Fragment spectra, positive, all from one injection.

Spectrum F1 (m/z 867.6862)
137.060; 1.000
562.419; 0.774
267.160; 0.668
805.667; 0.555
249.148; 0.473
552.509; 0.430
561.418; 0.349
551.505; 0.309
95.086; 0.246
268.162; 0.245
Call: Small ions: 95.086 C7H11+. It comes off at 11.2 min.

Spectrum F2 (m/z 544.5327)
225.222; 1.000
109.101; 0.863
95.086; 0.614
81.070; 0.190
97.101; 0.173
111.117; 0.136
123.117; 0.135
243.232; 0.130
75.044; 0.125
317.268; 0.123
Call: Likely formula C33H66O4 ([M+NH4]+, ion C33H70NO4+). It comes off at 11.2 min.

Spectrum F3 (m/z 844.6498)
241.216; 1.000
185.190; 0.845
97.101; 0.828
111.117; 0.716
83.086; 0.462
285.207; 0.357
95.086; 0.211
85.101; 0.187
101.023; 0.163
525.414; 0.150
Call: Small ions: 111.117 C8H15+, 97.101 C7H13+, 95.086 C7H11+, 85.101 C6H13+, 83.086 C6H11+. It comes off at 11.2 min.

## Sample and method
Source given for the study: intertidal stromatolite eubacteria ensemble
Instrument: Q Exactive
Preparation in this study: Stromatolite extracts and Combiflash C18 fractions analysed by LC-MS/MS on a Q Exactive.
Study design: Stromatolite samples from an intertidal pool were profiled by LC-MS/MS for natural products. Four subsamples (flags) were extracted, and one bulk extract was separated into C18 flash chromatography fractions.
Setting: intertidal pool
Project: South African Stromatolites 03/18 Scoenmakerskop
